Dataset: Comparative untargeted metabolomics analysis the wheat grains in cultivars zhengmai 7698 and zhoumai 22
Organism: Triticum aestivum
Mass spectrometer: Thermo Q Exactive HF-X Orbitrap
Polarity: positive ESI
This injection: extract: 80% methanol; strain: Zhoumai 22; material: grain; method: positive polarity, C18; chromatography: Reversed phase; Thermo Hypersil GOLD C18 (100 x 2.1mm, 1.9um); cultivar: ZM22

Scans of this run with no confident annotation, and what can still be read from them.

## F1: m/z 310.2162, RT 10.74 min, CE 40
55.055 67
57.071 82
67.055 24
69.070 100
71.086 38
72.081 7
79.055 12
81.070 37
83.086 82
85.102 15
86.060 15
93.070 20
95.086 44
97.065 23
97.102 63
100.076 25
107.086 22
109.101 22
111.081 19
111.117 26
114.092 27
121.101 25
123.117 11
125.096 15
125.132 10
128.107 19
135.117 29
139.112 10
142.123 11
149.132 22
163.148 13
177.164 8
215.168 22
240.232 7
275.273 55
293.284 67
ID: Fragments with one fitting formula: 163.148 C12H19+, 149.132 C11H17+, 135.117 C10H15+, 125.132 C9H17+, 123.117 C9H15+, 121.101 C9H13+, 114.092 C6H12NO+, 111.117 C8H15+, 111.081 C7H11O+, 109.101 C8H13+, 107.086 C8H11+, 100.076 C5H10NO+, 97.102 C7H13+, 97.065 C6H9O+, 95.086 C7H11+, 93.070 C7H9+, 86.060 C4H8NO+, 85.102 C6H13+, 83.086 C6H11+, 81.070 C6H9+, 79.055 C6H7+, 72.081 C4H10N+, 71.086 C5H11+, 69.070 C5H9+, 67.055 C5H7+, 57.071 C4H9+, 55.055 C4H7+. The spectrum may be mixed.

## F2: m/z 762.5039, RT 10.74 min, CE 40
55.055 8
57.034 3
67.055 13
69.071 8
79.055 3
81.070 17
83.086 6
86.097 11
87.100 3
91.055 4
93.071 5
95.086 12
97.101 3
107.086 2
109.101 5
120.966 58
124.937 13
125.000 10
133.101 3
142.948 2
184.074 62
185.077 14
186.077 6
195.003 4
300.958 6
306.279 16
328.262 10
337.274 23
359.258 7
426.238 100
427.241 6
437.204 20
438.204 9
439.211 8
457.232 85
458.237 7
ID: Tentative composition C41H74NNaO8P+.
Annotated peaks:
- m/z 55.055 C4H7+
- m/z 67.055 C5H7+
- m/z 69.071 C5H9+
- m/z 81.070 C6H9+
- m/z 83.086 C6H11+
- m/z 86.097 C5H12N+
- m/z 91.055 C7H7+
- m/z 93.071 C7H9+
- m/z 95.086 C7H11+
- m/z 109.101 C8H13+
- m/z 306.279 C20H36NO+
- m/z 328.262 C20H35NNaO+
- m/z 426.238 C20H38NNaO5P+
- m/z 457.232 C21H39NaO7P+

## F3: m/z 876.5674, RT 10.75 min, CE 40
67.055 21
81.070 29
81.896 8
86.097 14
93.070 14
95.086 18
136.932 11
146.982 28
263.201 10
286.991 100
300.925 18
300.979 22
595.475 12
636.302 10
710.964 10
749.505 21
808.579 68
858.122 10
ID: Fragments with one fitting formula: 95.086 C7H11+, 93.070 C7H9+, 86.097 C5H12N+, 81.070 C6H9+, 67.055 C5H7+.

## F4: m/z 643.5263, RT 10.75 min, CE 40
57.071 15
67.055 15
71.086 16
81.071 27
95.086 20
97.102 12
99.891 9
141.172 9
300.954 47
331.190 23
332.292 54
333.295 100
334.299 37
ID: Fragments with one fitting formula: 97.102 C7H13+, 95.086 C7H11+, 81.071 C6H9+, 71.086 C5H11+, 67.055 C5H7+, 57.071 C4H9+. The spectrum may be mixed.

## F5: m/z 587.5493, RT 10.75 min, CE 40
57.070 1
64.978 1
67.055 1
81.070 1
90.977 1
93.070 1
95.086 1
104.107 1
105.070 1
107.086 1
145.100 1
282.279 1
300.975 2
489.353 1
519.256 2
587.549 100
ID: Tentative composition C36H72N2NaO2+. Another ion of the same compound would help confirm this.
Annotated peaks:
- m/z 57.070 C4H9+
- m/z 67.055 C5H7+
- m/z 81.070 C6H9+
- m/z 93.070 C7H9+
- m/z 95.086 C7H11+
- m/z 104.107 C5H14NO+
- m/z 105.070 C8H9+
- m/z 107.086 C8H11+
- m/z 282.279 C18H36NO+
- m/z 587.549 precursor

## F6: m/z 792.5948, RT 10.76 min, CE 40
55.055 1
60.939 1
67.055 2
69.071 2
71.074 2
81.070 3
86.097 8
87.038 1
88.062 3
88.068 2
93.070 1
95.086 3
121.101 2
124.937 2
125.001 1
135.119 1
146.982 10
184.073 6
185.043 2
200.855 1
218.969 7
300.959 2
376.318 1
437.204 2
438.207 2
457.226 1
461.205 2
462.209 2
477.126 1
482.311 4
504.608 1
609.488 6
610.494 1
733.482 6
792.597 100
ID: Fragments with one fitting formula: 121.101 C9H13+, 95.086 C7H11+, 93.070 C7H9+, 86.097 C5H12N+, 81.070 C6H9+, 69.071 C5H9+, 67.055 C5H7+, 55.055 C4H7+.

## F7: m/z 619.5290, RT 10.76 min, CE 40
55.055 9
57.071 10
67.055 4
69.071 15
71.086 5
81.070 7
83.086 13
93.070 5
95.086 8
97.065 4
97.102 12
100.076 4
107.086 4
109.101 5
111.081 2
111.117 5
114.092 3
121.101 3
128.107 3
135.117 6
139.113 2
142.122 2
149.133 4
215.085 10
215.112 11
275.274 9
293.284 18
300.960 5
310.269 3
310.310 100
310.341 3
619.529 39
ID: Tentative composition C39H71O5+. Another ion of the same compound would help confirm this. Much of the strong signal is not assigned to this ion. The spectrum may be mixed.

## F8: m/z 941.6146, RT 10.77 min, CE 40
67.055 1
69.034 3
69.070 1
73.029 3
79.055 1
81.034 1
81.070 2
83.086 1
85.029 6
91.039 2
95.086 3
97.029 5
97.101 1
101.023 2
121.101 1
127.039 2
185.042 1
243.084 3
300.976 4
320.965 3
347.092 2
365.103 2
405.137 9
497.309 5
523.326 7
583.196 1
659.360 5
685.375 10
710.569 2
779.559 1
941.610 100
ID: Fragments with one fitting formula: 101.023 C4H5O3+, 97.101 C7H13+, 97.029 C5H5O2+, 95.086 C7H11+, 91.039 C3H7O3+, 85.029 C4H5O2+, 83.086 C6H11+, 81.070 C6H9+, 81.034 C5H5O+, 79.055 C6H7+, 73.029 C3H5O2+, 69.070 C5H9+, 69.034 C4H5O+, 67.055 C5H7+.

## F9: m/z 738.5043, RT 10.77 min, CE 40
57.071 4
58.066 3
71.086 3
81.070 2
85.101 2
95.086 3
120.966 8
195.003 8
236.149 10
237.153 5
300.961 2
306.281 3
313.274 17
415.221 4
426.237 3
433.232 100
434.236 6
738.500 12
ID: [M+Na]+ of C39H74NO8P; probably LNAPE 16:0/N-18:2, CCCCCC=CCC=CCCCCCCCC(=O)NCCOP(=O)(O)OCC(O)COC(=O)CCCCCCCCCCCCCCC or a near isomer. Class: Glycerophospholipids.
Annotated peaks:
- m/z 57.071 C4H9+
- m/z 195.003 C3H9NaO6P+
- m/z 236.149 C10H22NO5+
- m/z 313.274 C19H37O3+
- m/z 433.232 C19H39NaO7P+
- m/z 738.500 precursor
Chance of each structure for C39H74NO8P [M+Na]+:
- LNAPE 16:0/N-18:2, CCCCCC=CCC=CCCCCCCCC(=O)NCCOP(=O)(O)OCC(O)COC(=O)CCCCCCCCCCCCCCC, p=75%
- none of these, p=25%

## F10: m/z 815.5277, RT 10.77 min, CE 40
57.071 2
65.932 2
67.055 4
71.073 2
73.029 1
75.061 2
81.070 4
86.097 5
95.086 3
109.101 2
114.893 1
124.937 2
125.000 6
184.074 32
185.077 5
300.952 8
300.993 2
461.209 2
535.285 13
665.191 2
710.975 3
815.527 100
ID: Fragments with one fitting formula: 109.101 C8H13+, 95.086 C7H11+, 86.097 C5H12N+, 81.070 C6H9+, 67.055 C5H7+, 57.071 C4H9+.

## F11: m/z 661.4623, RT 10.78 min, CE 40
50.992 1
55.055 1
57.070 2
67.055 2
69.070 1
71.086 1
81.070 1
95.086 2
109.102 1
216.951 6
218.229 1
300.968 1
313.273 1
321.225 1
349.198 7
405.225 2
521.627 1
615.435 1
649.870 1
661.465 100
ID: The ion is C37H66NaO8+.

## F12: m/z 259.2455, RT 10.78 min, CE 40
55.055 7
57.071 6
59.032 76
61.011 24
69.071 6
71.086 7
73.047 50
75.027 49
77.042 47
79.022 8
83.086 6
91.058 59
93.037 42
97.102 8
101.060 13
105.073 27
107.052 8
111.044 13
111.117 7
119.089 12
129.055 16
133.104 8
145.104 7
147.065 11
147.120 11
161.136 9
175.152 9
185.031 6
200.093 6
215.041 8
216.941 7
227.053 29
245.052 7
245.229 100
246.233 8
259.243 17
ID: Fragments with one fitting formula: 71.086 C5H11+, 57.071 C4H9+, 55.055 C4H7+.

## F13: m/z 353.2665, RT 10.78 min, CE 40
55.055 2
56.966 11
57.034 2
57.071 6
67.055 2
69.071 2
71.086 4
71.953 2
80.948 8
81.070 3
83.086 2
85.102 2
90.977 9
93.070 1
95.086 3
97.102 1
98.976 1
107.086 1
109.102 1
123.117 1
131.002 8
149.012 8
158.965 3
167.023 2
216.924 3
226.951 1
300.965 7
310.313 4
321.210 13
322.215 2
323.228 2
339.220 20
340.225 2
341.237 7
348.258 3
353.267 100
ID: Tentative composition C19H38NaO4+.

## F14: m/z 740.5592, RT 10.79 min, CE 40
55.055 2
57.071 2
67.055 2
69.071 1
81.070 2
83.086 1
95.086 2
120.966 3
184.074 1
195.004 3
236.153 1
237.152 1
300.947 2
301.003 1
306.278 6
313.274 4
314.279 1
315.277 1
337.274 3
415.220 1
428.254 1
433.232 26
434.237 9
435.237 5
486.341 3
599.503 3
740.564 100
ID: The ion is C42H79NO7P+. Another ion of the same compound would help confirm this.

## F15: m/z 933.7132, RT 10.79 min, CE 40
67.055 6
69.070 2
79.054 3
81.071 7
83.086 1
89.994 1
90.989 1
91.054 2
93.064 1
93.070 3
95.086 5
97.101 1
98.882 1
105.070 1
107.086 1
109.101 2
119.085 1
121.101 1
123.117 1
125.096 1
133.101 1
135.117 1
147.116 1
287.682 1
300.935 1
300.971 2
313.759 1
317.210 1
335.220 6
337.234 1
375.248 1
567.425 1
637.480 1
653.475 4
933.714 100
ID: Tentative composition C57H98NaO8+.
Annotated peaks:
- m/z 67.055 C5H7+
- m/z 69.070 C5H9+
- m/z 79.054 C6H7+
- m/z 81.071 C6H9+
- m/z 83.086 C6H11+
- m/z 91.054 C7H7+
- m/z 93.070 C7H9+
- m/z 95.086 C7H11+
- m/z 97.101 C7H13+
- m/z 105.070 C8H9+
- m/z 107.086 C8H11+
- m/z 109.101 C8H13+
- m/z 119.085 C9H11+
- m/z 121.101 C9H13+
- m/z 123.117 C9H15+
- m/z 125.096 C8H13O+
- m/z 133.101 C10H13+
- m/z 135.117 C10H15+
- m/z 335.220 C18H32NaO4+
- m/z 337.234 C18H34NaO4+
- m/z 637.480 C39H66NaO5+
- m/z 653.475 C39H66NaO6+
- m/z 933.714 precursor

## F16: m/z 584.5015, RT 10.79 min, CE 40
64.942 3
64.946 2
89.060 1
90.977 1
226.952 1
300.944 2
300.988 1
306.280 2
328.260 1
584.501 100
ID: Reads as inorganic or metal-containing ion.
